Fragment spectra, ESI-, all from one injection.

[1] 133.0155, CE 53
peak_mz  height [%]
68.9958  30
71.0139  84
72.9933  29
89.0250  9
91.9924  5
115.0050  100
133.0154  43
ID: Tentative composition C5HN4O-. This scan alone may not settle the call. Elutes at 339 s.

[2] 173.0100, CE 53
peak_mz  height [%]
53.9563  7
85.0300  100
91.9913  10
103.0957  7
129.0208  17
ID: Tentative composition C6H5O6-. Estimated probability 0.54. Elutes at 339 s.
Structure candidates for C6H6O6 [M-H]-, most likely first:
Aconitic acid, O=C(O)C=C(CC(=O)O)C(=O)O: 0.14
something else: 0.86
Fragment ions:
85.0300 = C4H5O2-

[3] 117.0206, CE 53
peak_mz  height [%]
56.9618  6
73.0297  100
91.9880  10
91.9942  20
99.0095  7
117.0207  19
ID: Mass differences fit CO2 to 73.0297. Small ions: 73.0297 C3H5O2-. No confident formula. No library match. Elutes at 339 s.

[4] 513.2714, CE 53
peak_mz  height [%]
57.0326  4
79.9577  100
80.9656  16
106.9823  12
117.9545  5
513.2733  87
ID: C26H42NO7S-; most likely C26H43NO7S as [M-H]-. No structure assigned. Class: Steroids and steroid derivatives. What was isolated is the M+1 isotope of that ion. Estimated probability 0.83. Elutes at 342 s.

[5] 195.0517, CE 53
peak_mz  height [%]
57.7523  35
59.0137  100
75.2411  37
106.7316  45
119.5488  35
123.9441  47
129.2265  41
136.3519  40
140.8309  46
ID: Tentative composition C6H11O7-. This scan alone may not settle the call. Much of the strong signal is not assigned to this ion. Elutes at 345 s.

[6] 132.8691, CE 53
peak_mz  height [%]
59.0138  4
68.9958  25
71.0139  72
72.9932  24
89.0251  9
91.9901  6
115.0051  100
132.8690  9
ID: No confident formula. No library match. The spectrum may be mixed. Elutes at 346 s.

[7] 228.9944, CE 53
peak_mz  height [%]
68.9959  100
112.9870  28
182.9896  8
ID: Tentative composition C4H3F6O4-. Estimated probability 0.84. Elutes at 348 s.
Fragment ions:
68.9959 = CF3-
182.9896 = C3HF6O2-

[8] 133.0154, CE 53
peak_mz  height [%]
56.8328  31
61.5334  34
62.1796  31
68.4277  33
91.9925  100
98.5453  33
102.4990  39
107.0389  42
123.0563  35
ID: Tentative composition C5HN4O-. This scan alone may not settle the call. Much of the strong signal is not assigned to this ion. Elutes at 349 s.

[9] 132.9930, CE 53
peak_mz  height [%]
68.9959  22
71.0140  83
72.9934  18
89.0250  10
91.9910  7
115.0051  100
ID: Tentative composition C7HO3-. This scan alone may not settle the call. Much of the strong signal is not assigned to this ion. The spectrum may be mixed. Elutes at 352 s.

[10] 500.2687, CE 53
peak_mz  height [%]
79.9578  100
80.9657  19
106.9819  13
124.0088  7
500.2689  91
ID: C25H42NO7S-; most likely C25H43NO7S as [M-H]-. No structure assigned. This scan alone may not settle the call. Estimated probability 0.75. Elutes at 358 s.
Structure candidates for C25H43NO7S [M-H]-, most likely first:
CC(CC(=O)NCCS(=O)(=O)O)C1CCC2C3C(O)CC4CC(O)CCC4(C)C3CC(O)C12C: 0.20
CC12CCC(O)CC1CC(O)C1C2CC(O)C2(C)C(CCCC(=O)NCCS(=O)(=O)O)CCC12: 0.05
COC(=O)CCC(C)C1CCC2C3C(NS(=O)(=O)O)CC4CC(O)CCC4(C)C3CC(O)C12C: 0.04
CC(CCC(=O)NCS(=O)(=O)O)C1CCC2C3C(O)CC4CC(O)CCC4(C)C3CC(O)C12C: 0.04
something else: 0.67
Fragment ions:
80.9657 = HO3S-
106.9819 = C2H3O3S-
500.2689 = C25H42NO7S- (precursor)

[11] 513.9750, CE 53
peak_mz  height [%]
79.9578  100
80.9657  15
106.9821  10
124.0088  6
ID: Likely inorganic or metal-containing ion. Estimated probability 0.80. The spectrum may be mixed. Elutes at 359 s.

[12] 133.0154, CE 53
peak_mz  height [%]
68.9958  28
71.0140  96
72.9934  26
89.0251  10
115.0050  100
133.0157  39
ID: Tentative composition C5HN4O-. This scan alone may not settle the call. Elutes at 362 s.

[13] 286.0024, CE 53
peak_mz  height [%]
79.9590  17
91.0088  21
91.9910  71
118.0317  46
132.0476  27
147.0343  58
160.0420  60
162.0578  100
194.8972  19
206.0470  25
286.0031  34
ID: Tentative composition C10H8NO7S-. This scan alone may not settle the call. Much of the strong signal is not assigned to this ion. Elutes at 362 s.

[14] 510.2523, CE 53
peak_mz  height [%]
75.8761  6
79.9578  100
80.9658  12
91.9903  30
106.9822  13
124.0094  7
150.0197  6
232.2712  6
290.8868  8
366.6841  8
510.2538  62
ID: Tentative composition C26H40NO7S-. Estimated probability 0.68. Elutes at 362 s.
Fragment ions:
80.9658 = HO3S-
150.0197 = C7H4NO3-
510.2538 = C26H40NO7S- (precursor)

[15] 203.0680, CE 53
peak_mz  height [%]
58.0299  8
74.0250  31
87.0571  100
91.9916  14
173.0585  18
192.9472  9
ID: Tentative composition C7H11N2O5-. Class: Carboxylic acids and derivatives. Estimated probability 0.74. Elutes at 369 s.
Structure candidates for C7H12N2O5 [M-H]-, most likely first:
2-[[(2S)-2-acetamido-3-hydroxypropanoyl]amino]acetic acid, CC(=O)NC(CO)C(=O)NCC(=O)O: 0.25
something else: 0.75
Fragment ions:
58.0299 = C2H4NO-
74.0250 = C2H4NO2-
87.0571 = C3H7N2O-

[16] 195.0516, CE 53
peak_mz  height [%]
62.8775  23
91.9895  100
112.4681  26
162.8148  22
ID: Tentative composition C6H11O7-. This scan alone may not settle the call. Estimated probability 0.79. Elutes at 369 s.

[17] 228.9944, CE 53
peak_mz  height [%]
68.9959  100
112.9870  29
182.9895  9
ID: Tentative composition C4H3F6O4-. Estimated probability 0.84. Elutes at 371 s.
Fragment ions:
68.9959 = CF3-
182.9895 = C3HF6O2-

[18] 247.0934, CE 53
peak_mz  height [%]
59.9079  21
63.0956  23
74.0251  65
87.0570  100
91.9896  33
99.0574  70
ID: C9H15N2O6-; most likely C9H16N2O6 as [M-H]-. No structure assigned. Class: Carboxylic acids and derivatives. Estimated probability 0.75. Elutes at 372 s.
Fragment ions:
74.0251 = C2H4NO2-
87.0570 = C3H7N2O-
99.0574 = C4H7N2O-

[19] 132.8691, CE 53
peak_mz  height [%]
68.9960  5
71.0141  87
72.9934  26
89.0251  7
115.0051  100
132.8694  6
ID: No confident formula. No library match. The spectrum may be mixed. Elutes at 372 s.

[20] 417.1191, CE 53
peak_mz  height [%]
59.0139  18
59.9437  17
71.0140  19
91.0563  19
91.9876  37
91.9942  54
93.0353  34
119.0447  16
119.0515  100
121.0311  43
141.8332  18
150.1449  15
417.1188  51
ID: Ion formula C21H21O9-; adduct and structure open. This scan alone may not settle the call. Elutes at 372 s.

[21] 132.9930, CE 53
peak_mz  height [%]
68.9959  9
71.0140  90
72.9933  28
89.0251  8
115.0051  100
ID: Small ions: 71.0140 C3H3O2-. No confident formula. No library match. The spectrum may be mixed. Elutes at 375 s.

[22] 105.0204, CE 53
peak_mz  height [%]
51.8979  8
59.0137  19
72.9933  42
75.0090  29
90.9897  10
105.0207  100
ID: Mass differences fit CH2O to 75.0090, CH4O to 72.9933. Small ions: 75.0090 C2H3O3-, 72.9933 C2HO3-, 59.0137 C2H3O2-. No confident formula. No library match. Elutes at 378 s.

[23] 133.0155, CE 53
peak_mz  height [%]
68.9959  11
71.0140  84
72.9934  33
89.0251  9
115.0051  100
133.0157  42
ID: Tentative composition C5HN4O-. This scan alone may not settle the call. Elutes at 385 s.

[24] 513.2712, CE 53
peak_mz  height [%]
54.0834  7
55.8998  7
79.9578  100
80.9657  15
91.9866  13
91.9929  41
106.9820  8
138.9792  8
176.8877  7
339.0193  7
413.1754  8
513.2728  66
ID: Tentative composition C26H42NO7S-. What was isolated is the M+1 isotope of that ion. Estimated probability 0.73. Elutes at 388 s.

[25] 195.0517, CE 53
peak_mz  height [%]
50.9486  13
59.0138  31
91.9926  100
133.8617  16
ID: Tentative composition C6H11O7-. This scan alone may not settle the call. Much of the strong signal is not assigned to this ion. Elutes at 392 s.

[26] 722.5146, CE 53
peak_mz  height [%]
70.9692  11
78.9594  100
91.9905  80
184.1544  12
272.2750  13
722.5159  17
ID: Candidate ion formulas, none certain: C41H73NO7P- (score 0.29, explains 76%). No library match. Elutes at 392 s.

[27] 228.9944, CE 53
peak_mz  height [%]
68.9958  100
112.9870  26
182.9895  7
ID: Tentative composition C4H3F6O4-. Estimated probability 0.84. Elutes at 394 s.
Fragment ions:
68.9958 = CF3-
182.9895 = C3HF6O2-

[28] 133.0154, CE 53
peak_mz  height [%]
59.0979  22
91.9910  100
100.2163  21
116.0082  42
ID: Tentative composition C5HN4O-. This scan alone may not settle the call. Much of the strong signal is not assigned to this ion. Elutes at 395 s.

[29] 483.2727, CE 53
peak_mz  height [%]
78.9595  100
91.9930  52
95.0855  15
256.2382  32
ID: Tentative composition C22H44O9P-. Estimated probability 0.51. Elutes at 395 s.
Fragment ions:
78.9595 = O3P-

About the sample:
Instrument: Thermo Q Exactive Orbitrap
Run type: pooled QC
This injection: sample source: Quality Control; material: Duodenum; chromatography: HILIC; Merck SeQuant ZIC-HILIC (150 x 2.1 mm, 5 µm)
Data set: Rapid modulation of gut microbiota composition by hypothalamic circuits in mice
